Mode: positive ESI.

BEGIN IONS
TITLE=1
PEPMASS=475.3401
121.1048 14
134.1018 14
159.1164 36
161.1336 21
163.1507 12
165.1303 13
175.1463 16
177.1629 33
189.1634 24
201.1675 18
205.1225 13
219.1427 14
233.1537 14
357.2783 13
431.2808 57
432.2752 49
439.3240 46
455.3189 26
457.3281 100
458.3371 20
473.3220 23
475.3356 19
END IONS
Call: C29H47O5+; most likely C29H46O5 as [M+H]+. No structure assigned. Retention 300 s.

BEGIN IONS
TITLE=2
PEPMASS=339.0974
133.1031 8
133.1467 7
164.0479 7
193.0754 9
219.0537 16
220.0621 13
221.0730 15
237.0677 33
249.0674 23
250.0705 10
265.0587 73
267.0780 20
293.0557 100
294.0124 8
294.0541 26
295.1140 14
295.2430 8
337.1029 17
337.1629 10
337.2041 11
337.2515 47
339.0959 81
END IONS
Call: Ion formula probably C18H15N2O5+. Retention 294 s.

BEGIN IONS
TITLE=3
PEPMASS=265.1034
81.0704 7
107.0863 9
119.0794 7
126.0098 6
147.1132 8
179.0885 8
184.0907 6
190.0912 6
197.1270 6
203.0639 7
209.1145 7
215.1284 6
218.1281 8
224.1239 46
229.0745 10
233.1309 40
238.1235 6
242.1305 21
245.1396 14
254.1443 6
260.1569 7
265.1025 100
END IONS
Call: By mass alone: 81.0704 C6H9+. No formula scored well. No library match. Retention 298 s.

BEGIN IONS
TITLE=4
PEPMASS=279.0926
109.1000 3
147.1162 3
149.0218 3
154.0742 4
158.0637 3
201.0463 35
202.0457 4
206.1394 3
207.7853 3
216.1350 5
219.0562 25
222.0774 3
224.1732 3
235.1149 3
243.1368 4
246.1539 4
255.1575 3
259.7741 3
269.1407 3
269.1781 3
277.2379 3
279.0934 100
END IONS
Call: Tentatively Triphenylphosphine oxide, O=P(c1ccccc1)(c1ccccc1)c1ccccc1 (C18H15OP, [M+H]+). Retention 298 s.

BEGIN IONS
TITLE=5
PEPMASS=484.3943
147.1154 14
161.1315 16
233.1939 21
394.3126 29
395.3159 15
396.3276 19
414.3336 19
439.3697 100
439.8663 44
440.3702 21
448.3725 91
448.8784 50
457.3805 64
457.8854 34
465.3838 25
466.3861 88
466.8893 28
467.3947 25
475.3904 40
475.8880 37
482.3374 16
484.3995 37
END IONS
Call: Losses from the precursor: HCN to 457.3805, 2 H2O to 448.3725, CH3NO to 439.3697. By mass alone: 161.1315 C12H17+. No formula scored well. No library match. Retention 298 s.

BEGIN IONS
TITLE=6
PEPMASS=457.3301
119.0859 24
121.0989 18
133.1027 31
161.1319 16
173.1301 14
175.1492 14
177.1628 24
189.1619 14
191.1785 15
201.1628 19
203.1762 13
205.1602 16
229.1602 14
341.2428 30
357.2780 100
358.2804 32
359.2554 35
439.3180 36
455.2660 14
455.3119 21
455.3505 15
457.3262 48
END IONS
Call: Ion formula C29H45O4+; adduct and structure open. This scan alone may not settle the call. Retention 292 s.

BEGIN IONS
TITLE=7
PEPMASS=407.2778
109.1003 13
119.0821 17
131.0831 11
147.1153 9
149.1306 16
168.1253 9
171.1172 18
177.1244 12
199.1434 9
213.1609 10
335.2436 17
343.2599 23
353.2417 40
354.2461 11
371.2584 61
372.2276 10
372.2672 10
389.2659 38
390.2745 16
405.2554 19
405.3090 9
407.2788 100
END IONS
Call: Ion formula C24H39O5+; adduct and structure open. Retention 293 s.

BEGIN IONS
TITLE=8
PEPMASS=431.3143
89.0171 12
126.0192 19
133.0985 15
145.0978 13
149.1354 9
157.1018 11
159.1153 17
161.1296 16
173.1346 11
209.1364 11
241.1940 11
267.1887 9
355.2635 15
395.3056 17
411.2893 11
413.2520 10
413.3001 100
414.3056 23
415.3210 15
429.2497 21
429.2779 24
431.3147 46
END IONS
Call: Ion formula C27H43O4+; adduct and structure open. Retention 293 s.

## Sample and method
Species: Mus musculus
Mass spectrometer: Bruker impact HD (Q-TOF)
Preparation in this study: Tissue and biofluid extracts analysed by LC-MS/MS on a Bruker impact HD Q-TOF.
Time: embryonic day 17.5
Treatment: saline (vehicle control)
Material: feces
Title: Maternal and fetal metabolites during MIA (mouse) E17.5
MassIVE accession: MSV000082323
